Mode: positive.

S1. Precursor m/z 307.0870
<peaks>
picco 182.062 int. 1000 <C12H8NO+>
picco 238.087 int. 901
picco 124.087 int. 786 <C6H10N3+>
picco 210.092 int. 639
picco 210.057 int. 533
picco 204.045 int. 487 <C6H10N3O3S+>
picco 307.085 int. 466 <precursor>
picco 241.111 int. 461
picco 120.047 int. 433 <C4H10NOS+>
picco 96.069 int. 362
picco 282.075 int. 362
picco 95.061 int. 290 <C5H7N2+>
picco 123.080 int. 278 <C8H11O+>
picco 92.048 int. 250 <C6H6N+>
picco 108.044 int. 246 <C6H6NO+>
picco 93.035 int. 207 <C6H5O+>
picco 305.157 int. 175
picco 213.121 int. 164
picco 148.050 int. 163 <C7H6N3O+>
picco 184.007 int. 154 <C7H6NO3S+>
picco 125.074 int. 152
picco 125.091 int. 129
picco 136.043 int. 98 <C4H10NO2S+>
picco 192.101 int. 98
picco 122.062 int. 96
picco 222.062 int. 87
picco 180.081 int. 81
picco 83.060 int. 77 <C4H7N2+>
picco 210.021 int. 77
picco 175.119 int. 68
picco 74.983 int. 65
picco 84.061 int. 64
picco 248.078 int. 64
picco 169.059 int. 62 <C7H9N2O3+>
picco 230.086 int. 59
picco 124.123 int. 58
</peaks>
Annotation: [M+H]+ of C13H14N4O3S; a weak lead is Cc1cc(C)nc(NS(=O)(=O)c2ccc(NC=O)cc2)n1 or something close to it. Confidence 0.52. Retention time: 2.4 min.
Structure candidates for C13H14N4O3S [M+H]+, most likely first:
- Cc1cc(C)nc(NS(=O)(=O)c2ccc(NC=O)cc2)n1 0.37
- formylsulfamethin, Cc1cc(NS(=O)(=O)c2ccc(NC=O)cc2)nc(C)n1 0.09
- something else 0.54

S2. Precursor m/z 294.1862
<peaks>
picco 117.069 int. 1000 <C9H9+>
picco 191.084 int. 735
picco 105.070 int. 689 <C8H9+>
picco 91.054 int. 640 <C7H7+>
picco 192.092 int. 590
picco 233.132 int. 558 <C18H17+ loss of C2H7NO>
picco 205.103 int. 546 <C16H13+ loss of C4H11NO>
picco 141.071 int. 360 <C11H9+>
picco 155.086 int. 323 <C12H11+>
picco 218.108 int. 314
picco 203.085 int. 265
picco 115.054 int. 233 <C9H7+>
picco 79.053 int. 215 <C6H7+>
picco 204.092 int. 186
picco 179.087 int. 183 <C14H11+>
picco 156.087 int. 145
picco 105.048 int. 137
picco 127.943 int. 113
picco 203.053 int. 110
picco 175.003 int. 108
picco 193.103 int. 108
picco 247.937 int. 108
picco 147.072 int. 102
picco 153.075 int. 102
picco 202.081 int. 102
picco 137.043 int. 99
picco 137.122 int. 96
picco 128.062 int. 93
picco 203.025 int. 93
picco 268.065 int. 90
picco 103.055 int. 84 <C8H7+>
picco 242.049 int. 84
picco 120.989 int. 81
picco 221.139 int. 81
picco 116.988 int. 78
picco 176.977 int. 78
</peaks>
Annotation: Ion formula probably C20H24NO+. Confidence 0.84. Retention time: 2.6 min.

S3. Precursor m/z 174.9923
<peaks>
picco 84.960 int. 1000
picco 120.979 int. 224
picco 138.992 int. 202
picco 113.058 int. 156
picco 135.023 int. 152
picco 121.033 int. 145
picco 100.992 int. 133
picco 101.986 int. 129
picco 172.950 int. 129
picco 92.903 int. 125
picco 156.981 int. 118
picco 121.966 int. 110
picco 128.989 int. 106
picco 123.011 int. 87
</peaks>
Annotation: Precursor loses H2O to 156.981, C2H2O3 to 100.992. Formula: undetermined. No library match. Retention time: 0.4 min.

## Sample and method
Mass spectrometer: maXis
Study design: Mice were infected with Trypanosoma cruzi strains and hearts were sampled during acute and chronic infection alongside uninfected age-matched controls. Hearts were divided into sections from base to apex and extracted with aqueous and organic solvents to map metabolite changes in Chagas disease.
Run type: blank
Project: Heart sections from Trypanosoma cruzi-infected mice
